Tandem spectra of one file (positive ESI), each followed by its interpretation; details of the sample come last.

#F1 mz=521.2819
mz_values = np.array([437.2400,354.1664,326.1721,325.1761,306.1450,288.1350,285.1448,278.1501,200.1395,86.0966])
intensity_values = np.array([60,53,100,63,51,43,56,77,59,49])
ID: Small ions: 86.0966 C5H12N+. Commonly read as 86.0966 (leucine or isoleucine immonium), though other structures fit. RT 3.7 min.

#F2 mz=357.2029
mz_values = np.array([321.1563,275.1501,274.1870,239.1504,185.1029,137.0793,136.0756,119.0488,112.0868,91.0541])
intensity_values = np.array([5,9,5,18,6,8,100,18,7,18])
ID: Small ions: 136.0756 C8H10NO+, 112.0868 C5H10N3+, 91.0541 C7H7+. Commonly read as 136.0756 (tyrosine immonium), 91.0541 (benzyl or tropylium), though other structures fit. Candidate ion formulas, none certain: C17H29N2O6+ 0.08. RT 3.7 min.

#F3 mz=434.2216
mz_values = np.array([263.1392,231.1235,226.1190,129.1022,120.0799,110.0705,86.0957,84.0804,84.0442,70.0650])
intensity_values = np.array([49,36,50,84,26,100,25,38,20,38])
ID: Small ions: 129.1022 C6H13N2O+, 110.0705 C5H8N3+, 86.0957 C5H12N+, 84.0804 C5H10N+, 84.0442 C4H6NO+, 70.0650 C4H8N+. Commonly read as 110.0705 (histidine immonium), 86.0957 (leucine or isoleucine immonium), 84.0804 (lysine or pipecolate immonium), though other structures fit. RT 3.8 min.

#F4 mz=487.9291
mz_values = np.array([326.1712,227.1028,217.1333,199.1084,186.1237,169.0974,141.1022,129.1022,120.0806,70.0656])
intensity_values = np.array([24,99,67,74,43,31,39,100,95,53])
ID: Small ions: 169.0974 C8H13N2O2+, 141.1022 C7H13N2O+, 129.1022 C6H13N2O+, 120.0806 C8H10N+, 70.0656 C4H8N+. Commonly read as 120.0806 (phenylalanine immonium), 70.0656 (proline immonium), though other structures fit. RT 4.0 min.

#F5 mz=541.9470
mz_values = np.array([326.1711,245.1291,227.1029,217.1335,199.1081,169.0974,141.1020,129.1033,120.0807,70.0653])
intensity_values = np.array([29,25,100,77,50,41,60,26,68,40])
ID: Small ions: 169.0974 C8H13N2O2+, 141.1020 C7H13N2O+, 120.0807 C8H10N+, 70.0653 C4H8N+. Commonly read as 120.0807 (phenylalanine immonium), 70.0653 (proline immonium), though other structures fit. RT 4.0 min.

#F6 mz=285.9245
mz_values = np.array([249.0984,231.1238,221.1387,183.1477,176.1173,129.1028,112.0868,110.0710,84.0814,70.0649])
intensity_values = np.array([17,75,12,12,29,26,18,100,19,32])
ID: Small ions: 84.0814 C5H10N+, 70.0649 C4H8N+. Commonly read as 84.0814 (lysine or pipecolate immonium), 70.0649 (proline immonium), though other structures fit. RT 3.8 min.

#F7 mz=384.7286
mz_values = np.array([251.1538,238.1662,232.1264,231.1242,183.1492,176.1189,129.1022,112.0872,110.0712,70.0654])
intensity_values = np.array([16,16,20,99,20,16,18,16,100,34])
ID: Small ions: 129.1022 C6H13N2O+, 110.0712 C5H8N3+, 70.0654 C4H8N+. Commonly read as 110.0712 (histidine immonium), 70.0654 (proline immonium), though other structures fit. RT 3.8 min.

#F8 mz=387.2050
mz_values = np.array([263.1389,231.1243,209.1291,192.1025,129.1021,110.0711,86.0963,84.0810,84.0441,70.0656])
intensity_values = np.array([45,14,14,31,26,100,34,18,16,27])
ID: Small ions: 129.1021 C6H13N2O+, 110.0711 C5H8N3+, 86.0963 C5H12N+, 84.0810 C5H10N+, 84.0441 C4H6NO+, 70.0656 C4H8N+. Commonly read as 110.0711 (histidine immonium), 86.0963 (leucine or isoleucine immonium), 84.0810 (lysine or pipecolate immonium), though other structures fit. RT 3.7 min.

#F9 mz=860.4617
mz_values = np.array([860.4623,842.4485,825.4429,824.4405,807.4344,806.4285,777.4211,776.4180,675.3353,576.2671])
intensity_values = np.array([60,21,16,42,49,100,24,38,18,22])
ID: Mass differences fit H2O to 842.4485, 2 H2O to 824.4405, 3 H2O to 806.4285. RT 4.0 min.

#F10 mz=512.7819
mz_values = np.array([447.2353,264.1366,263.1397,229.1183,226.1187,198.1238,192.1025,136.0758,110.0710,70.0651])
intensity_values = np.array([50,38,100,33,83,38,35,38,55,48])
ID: Small ions: 136.0758 C8H10NO+, 110.0710 C5H8N3+, 70.0651 C4H8N+. Commonly read as 136.0758 (tyrosine immonium), 110.0710 (histidine immonium), 70.0651 (proline immonium), though other structures fit. RT 3.7 min.

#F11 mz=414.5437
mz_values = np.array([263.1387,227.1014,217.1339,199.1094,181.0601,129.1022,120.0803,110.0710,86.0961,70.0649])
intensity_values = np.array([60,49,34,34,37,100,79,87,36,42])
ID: Small ions: 129.1022 C6H13N2O+, 120.0803 C8H10N+, 110.0710 C5H8N3+, 86.0961 C5H12N+, 70.0649 C4H8N+. Commonly read as 120.0803 (phenylalanine immonium), 110.0710 (histidine immonium), 86.0961 (leucine or isoleucine immonium), though other structures fit. RT 3.9 min.

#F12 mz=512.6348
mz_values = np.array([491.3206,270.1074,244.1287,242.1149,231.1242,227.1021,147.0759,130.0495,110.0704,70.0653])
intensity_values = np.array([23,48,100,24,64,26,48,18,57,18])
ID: Small ions: 147.0759 C5H11N2O3+, 130.0495 C5H8NO3+, 70.0653 C4H8N+. Commonly read as 70.0653 (proline immonium), though other structures fit. RT 4.0 min.

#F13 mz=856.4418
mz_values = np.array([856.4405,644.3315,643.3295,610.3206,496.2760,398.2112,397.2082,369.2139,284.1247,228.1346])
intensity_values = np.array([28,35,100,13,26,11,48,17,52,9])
ann = ["C37H62N9O14+ (precursor)","","","","","","","","","C10H18N3O3+"]
ID: C37H62N9O14+; most likely C37H61N9O14 as [M+H]+. No structure assigned. Likely class: Carboxylic acids and derivatives. RT 3.7 min.
Structure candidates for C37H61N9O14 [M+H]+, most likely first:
  CCC(C)C(NC(=O)C(CCC(=O)O)NC(=O)CNC(=O)C1CCCN1C(=O)C(NC(=O)C(N)CC(N)=O)C(C)C)C(=O)NC(C(=O)NC(CCC(=O)O)C(=O)O)C(C)C (in silico) (0.07)
  CC(C)CC(NC(=O)C(CCC(=O)O)NC(=O)CNC(=O)C1CCCN1C(=O)C(NC(=O)C(N)CC(N)=O)C(C)C)C(=O)NC(C(=O)NC(CCC(=O)O)C(=O)O)C(C)C (in silico) (0.04)
  not listed (0.89)

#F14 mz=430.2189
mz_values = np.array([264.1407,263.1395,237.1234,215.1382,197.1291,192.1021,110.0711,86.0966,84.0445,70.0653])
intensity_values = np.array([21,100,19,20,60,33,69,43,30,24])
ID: Small ions: 110.0711 C5H8N3+, 86.0966 C5H12N+, 84.0445 C4H6NO+, 70.0653 C4H8N+. Commonly read as 110.0711 (histidine immonium), 86.0966 (leucine or isoleucine immonium), 84.0445 (glutamate or glutamine fragment), though other structures fit. Candidate ion formulas, none certain: C19H32N3O8+ 0.43. RT 3.8 min.

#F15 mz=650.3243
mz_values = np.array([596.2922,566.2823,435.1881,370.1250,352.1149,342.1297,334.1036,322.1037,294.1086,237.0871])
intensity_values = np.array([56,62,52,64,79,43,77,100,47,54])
ann = ["C27H42N5O10+ (loss of 3 H2O)","","","C15H20N3O8+","","C14H20N3O7+","C15H16N3O6+","C14H16N3O6+","C13H16N3O5+","C11H13N2O4+"]
ID: Tentative composition C27H48N5O13+. Another ion of the same compound would help confirm this. RT 3.8 min.

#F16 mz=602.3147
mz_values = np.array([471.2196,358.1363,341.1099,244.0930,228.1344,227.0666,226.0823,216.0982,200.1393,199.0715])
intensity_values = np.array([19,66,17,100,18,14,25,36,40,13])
ann = ["C19H31N6O8+","C13H20N5O7+","C13H17N4O7+","","C10H18N3O3+","","C9H12N3O4+","","C9H18N3O2+","C8H11N2O4+"]
ID: Tentatively CC(C)CC(NC(=O)C(CC(C)C)NC(=O)C(CC(N)=O)NC(=O)C(CCC(=O)O)NC(=O)C(N)CC(N)=O)C(=O)O or a related isomer (C25H43N7O10, [M+H]+). RT 3.8 min.
Structure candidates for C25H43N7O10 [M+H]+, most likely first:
  CC(C)CC(NC(=O)C(CC(C)C)NC(=O)C(CC(N)=O)NC(=O)C(CCC(=O)O)NC(=O)C(N)CC(N)=O)C(=O)O (0.18)
  CCC(C)C(NC(=O)C(CC(N)=O)NC(=O)C(CCC(=O)O)NC(=O)C(N)CC(N)=O)C(=O)NC(CC(C)C)C(=O)O (in silico) (0.03)
  not listed (0.79)

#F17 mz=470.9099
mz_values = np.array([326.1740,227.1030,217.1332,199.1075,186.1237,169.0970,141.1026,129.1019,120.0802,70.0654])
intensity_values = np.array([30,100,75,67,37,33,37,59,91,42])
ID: Small ions: 169.0970 C8H13N2O2+, 141.1026 C7H13N2O+, 129.1019 C6H13N2O+, 120.0802 C8H10N+, 70.0654 C4H8N+. Commonly read as 120.0802 (phenylalanine immonium), 70.0654 (proline immonium), though other structures fit. RT 3.9 min.

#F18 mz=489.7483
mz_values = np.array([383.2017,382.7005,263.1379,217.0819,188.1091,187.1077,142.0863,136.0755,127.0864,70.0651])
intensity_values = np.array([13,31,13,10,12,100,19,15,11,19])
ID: Small ions: 142.0863 C7H12NO2+, 136.0755 C8H10NO+, 127.0864 C6H11N2O+, 70.0651 C4H8N+. Commonly read as 70.0651 (proline immonium), though other structures fit. RT 3.8 min.

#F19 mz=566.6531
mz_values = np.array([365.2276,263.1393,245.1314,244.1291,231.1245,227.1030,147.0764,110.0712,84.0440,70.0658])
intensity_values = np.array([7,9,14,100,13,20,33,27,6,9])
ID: Small ions: 147.0764 C5H11N2O3+, 110.0712 C5H8N3+, 84.0440 C4H6NO+, 70.0658 C4H8N+. Commonly read as 110.0712 (histidine immonium), though other structures fit. RT 3.9 min.

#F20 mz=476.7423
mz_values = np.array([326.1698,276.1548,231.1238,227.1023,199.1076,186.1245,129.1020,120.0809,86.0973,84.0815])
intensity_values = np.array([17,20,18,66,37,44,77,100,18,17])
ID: Small ions: 129.1020 C6H13N2O+, 120.0809 C8H10N+. Commonly read as 120.0809 (phenylalanine immonium), though other structures fit. RT 4.0 min.

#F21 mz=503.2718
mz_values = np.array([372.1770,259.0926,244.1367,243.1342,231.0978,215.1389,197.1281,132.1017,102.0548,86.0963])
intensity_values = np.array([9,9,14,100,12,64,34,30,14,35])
ann = ["C16H26N3O7+","C10H15N2O6+","","C11H19N2O4+","C9H15N2O5+","C10H19N2O3+","C10H17N2O2+","C6H14NO2+","C4H8NO2+","C5H12N+"]
ID: Tentatively CC(C)CC(N)C(=O)NC(CCC(=O)O)C(=O)NC(CCC(=O)O)C(=O)NC(CC(C)C)C(=O)O or a related isomer (C22H38N4O9, [M+H]+). Likely class: Polypeptides. RT 3.6 min.
Structure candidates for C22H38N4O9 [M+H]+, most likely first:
  CC(C)CC(N)C(=O)NC(CCC(=O)O)C(=O)NC(CCC(=O)O)C(=O)NC(CC(C)C)C(=O)O (0.34)
  not listed (0.66)

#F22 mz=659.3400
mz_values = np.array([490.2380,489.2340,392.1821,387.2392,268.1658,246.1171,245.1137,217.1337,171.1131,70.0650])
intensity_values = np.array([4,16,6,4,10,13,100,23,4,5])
ann = ["","C24H33N4O7+","C19H26N3O6+","","C13H22N3O3+","","","C13H17N2O+","","C4H8N+"]
ID: Likely CC(NC(=O)C(N)C(C)C)C(=O)N1CCCC1C(=O)NC(Cc1ccccc1)C(=O)N1CCCC1C(=O)NC(CCC(=O)O)C(=O)O or a close isomer (C32H46N6O9, [M+H]+). Likely class: Carboxylic acids and derivatives. RT 3.8 min.
Structure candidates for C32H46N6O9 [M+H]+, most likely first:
  CC(NC(=O)C(N)C(C)C)C(=O)N1CCCC1C(=O)NC(Cc1ccccc1)C(=O)N1CCCC1C(=O)NC(CCC(=O)O)C(=O)O (0.80)
  not listed (0.20)

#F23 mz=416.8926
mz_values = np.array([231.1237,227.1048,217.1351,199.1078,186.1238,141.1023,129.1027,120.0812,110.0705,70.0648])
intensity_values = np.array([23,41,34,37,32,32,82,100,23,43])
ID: Small ions: 141.1023 C7H13N2O+, 129.1027 C6H13N2O+, 120.0812 C8H10N+, 110.0705 C5H8N3+, 70.0648 C4H8N+. Commonly read as 120.0812 (phenylalanine immonium), 110.0705 (histidine immonium), 70.0648 (proline immonium), though other structures fit. RT 4.0 min.

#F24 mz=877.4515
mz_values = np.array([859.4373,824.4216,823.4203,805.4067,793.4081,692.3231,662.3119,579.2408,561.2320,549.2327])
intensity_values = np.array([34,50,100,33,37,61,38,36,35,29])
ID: Mass differences fit H2O to 859.4373, 3 H2O to 823.4203. RT 4.0 min.

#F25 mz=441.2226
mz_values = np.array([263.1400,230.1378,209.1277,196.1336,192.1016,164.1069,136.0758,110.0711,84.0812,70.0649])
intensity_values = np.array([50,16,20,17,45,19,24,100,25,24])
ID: Small ions: 164.1069 C10H14NO+, 136.0758 C8H10NO+, 110.0711 C5H8N3+, 84.0812 C5H10N+, 70.0649 C4H8N+. Commonly read as 136.0758 (tyrosine immonium), 110.0711 (histidine immonium), 84.0812 (lysine or pipecolate immonium), though other structures fit. RT 3.7 min.

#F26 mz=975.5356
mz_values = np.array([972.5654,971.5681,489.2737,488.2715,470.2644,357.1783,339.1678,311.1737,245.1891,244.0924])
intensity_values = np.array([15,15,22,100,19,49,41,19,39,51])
ann = ["","","","","","","C16H19N8O+","","C17H25O+","C9H14N3O5+"]
ID: C42H75N10O16+; most likely C21H37N5O8 as [2M+H]+. No structure assigned. Another ion of the same compound would help confirm this. RT 3.8 min.

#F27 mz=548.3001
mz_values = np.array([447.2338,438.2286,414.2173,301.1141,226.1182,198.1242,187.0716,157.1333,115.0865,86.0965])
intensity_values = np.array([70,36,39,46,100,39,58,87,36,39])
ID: Small ions: 157.1333 C8H17N2O+, 115.0865 C5H11N2O+, 86.0965 C5H12N+. Commonly read as 86.0965 (leucine or isoleucine immonium), though other structures fit. RT 3.8 min.

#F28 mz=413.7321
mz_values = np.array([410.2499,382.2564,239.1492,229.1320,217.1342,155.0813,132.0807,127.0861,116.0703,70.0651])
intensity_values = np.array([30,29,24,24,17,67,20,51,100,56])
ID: Small ions: 155.0813 C7H11N2O2+, 132.0807 C9H10N+, 116.0703 C5H10NO2+, 70.0651 C4H8N+. Commonly read as 70.0651 (proline immonium), though other structures fit. RT 3.8 min.

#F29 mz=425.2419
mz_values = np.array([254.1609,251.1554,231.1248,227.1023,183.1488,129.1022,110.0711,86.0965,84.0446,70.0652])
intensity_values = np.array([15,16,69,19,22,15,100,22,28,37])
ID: Small ions: 129.1022 C6H13N2O+, 110.0711 C5H8N3+, 86.0965 C5H12N+, 84.0446 C4H6NO+, 70.0652 C4H8N+. Commonly read as 110.0711 (histidine immonium), 86.0965 (leucine or isoleucine immonium), 84.0446 (glutamate or glutamine fragment), though other structures fit. RT 3.9 min.

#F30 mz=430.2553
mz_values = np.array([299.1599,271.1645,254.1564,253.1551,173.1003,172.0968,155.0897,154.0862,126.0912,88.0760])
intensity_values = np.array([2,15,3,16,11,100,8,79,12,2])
ann = ["","C13H23N2O4+","","C13H21N2O3+","","C8H14NO3+","","C8H12NO2+","C7H12NO+",""]
ID: C20H36N3O7+; most likely C20H35N3O7 as [M+H]+. No structure assigned. This scan alone may not settle the call. RT 3.7 min.
Structure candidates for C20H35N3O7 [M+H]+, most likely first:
  CCCCCCCC(=O)NC(COC1OC(CO)C(O)C(O)C1O)Cc1cnc[nH]1 (in silico) (0.18)
  not listed (0.82)

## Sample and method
Source given for the study: food metagenome
Instrument: maXis
Preparation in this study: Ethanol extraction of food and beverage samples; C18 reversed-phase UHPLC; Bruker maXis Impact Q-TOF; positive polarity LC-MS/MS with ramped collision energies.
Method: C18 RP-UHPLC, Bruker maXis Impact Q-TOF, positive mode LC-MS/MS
Material: food and beverage
Extract: ethanol
Data set: Global Foodomics dataset 3500
Repository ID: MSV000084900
